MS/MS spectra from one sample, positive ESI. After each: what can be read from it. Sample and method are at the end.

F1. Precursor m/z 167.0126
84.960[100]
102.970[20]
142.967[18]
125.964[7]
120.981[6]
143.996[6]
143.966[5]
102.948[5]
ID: Likely inorganic or metal-containing ion. Estimated probability 0.80. Eluted at 299 s.

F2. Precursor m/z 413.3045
413.306[100] <C27H41O3+ (precursor)>
373.236[29]
95.086[29] <C7H11+>
145.102[23] <C11H13+>
133.101[20] <C10H13+>
107.085[13] <C8H11+>
81.070[11] <C6H9+>
159.117[11] <C12H15+>
121.101[10] <C9H13+>
93.070[10] <C7H9+>
147.117[9] <C11H15+>
105.069[8] <C8H9+>
227.179[7] <C17H23+ (loss of C10H18O3)>
135.117[7] <C10H15+>
173.132[7] <C13H17+>
119.086[7] <C9H11+>
189.163[7] <C14H21+>
215.178[7]
241.194[7]
213.163[7] <C16H21+>
255.210[7] <C19H27+ (loss of C8H14O3)>
157.101[6] <C12H13+>
160.119[6]
220.820[6]
161.132[6] <C12H17+>
395.286[6]
73.943[5]
ID: The ion is C27H41O3+. Estimated probability 1.00. Eluted at 301 s.

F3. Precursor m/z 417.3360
399.327[100] <C27H43O2+ (loss of H2O)>
400.323[58]
381.314[50] <C27H41O+ (loss of 2 H2O)>
145.101[46] <C11H13+>
109.101[45] <C8H13+>
417.337[40] <C27H45O3+ (precursor)>
135.116[36] <C10H15+>
107.085[34] <C8H11+>
81.070[34] <C6H9+>
159.117[33] <C12H15+>
173.132[30] <C13H17+>
161.132[30] <C12H17+>
147.117[30] <C11H15+>
62.060[29]
227.179[28] <C17H23+ (loss of C10H22O3)>
213.163[27] <C16H21+>
201.163[24] <C15H21+>
199.148[23] <C15H19+>
171.116[15] <C13H15+>
95.085[14] <C7H11+>
133.101[13] <C10H13+>
255.209[13]
121.101[12] <C9H13+>
119.085[11] <C9H11+>
131.085[10] <C10H11+>
271.206[10] <C19H27O+ (loss of C8H18O2)>
93.070[10] <C7H9+>
189.163[10] <C14H21+>
ID: C27H45O3+; most likely C27H48O5 as [M+H-2H2O]+. No structure assigned. Likely class: Steroids and steroid derivatives. Estimated probability 0.88. Eluted at 302 s.
Ranked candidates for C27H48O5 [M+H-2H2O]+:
- CC(CO)CC(O)CC(C)C1CCC2C3C(O)CC4CC(O)CCC4(C)C3CC(O)C12C 6%
- Latimerol, CC(CCCC(CO)CO)C1CCC2C3C(O)CC4CC(O)CCC4(C)C3CC(O)C12C 5%
- 5beta-Bufol, CC(CCCC(C)(O)CO)C1CCC2C3C(O)CC4CC(O)CCC4(C)C3CC(O)C12C 4%
- something else 85%

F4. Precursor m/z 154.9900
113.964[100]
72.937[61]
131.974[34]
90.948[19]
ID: Likely inorganic or metal-containing ion. Estimated probability 0.80. Eluted at 304 s.

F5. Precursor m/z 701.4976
333.242[100] <C21H33O3+>
315.231[76] <C21H31O2+>
297.220[27] <C21H29O+>
334.247[7]
85.065[7] <C5H9O+>
273.221[7] <C19H29O+>
95.085[6] <C7H11+>
351.254[6] <C21H35O4+>
147.116[6] <C11H15+>
279.209[5] <C21H27+>
504.085[4]
ID: Best ion formula, uncertain: C42H69O8+. Estimated probability 0.78. Eluted at 305 s.

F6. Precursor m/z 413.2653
413.266[100] <C24H38NaO4+ (precursor)>
373.235[22] <C21H34NaO4+ (loss of C3H4)>
95.086[1] <C7H11+>
ID: Best ion formula, uncertain: C24H38NaO4+. Estimated probability 0.73. Eluted at 305 s.

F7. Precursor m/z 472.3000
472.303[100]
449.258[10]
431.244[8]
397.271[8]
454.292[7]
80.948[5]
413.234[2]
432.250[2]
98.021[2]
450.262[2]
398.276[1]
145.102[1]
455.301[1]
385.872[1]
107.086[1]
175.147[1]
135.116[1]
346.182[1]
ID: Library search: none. No confident formula. Fragments with one fitting formula: 145.102 C11H13+, 135.116 C10H15+, 107.086 C8H11+. Eluted at 307 s.

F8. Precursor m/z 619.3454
315.167[100]
202.084[96] <C10H13NNaO2+>
148.073[24] <C7H11NNaO+>
327.167[20]
316.171[11]
203.087[7]
ID: [M+Na]+ of C33H48N4O6, probably Stercobilinogen, CCC1C(=O)NC(Cc2[nH]c(Cc3[nH]c(CC4NC(=O)C(C)C4CC)c(C)c3CCC(=O)O)c(CCC(=O)O)c2C)C1C. Estimated probability 0.77. Eluted at 308 s.
Ranked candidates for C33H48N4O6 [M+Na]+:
- Stercobilinogen, CCC1C(=O)NC(Cc2[nH]c(Cc3[nH]c(CC4NC(=O)C(C)C4CC)c(C)c3CCC(=O)O)c(CCC(=O)O)c2C)C1C 77%
- something else 23%

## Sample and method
Organism or sample type: Rattus norvegicus
Acquired on: Q Exactive
This injection: setting: site MI; method: C18 reverse phase, positive mode, Q Exactive; extract: 50% MeOH; material: cecum
Title: CMI - SEED - Cecum Metabolomics
Keywords: rat, cecum, SEED, CMI
Repository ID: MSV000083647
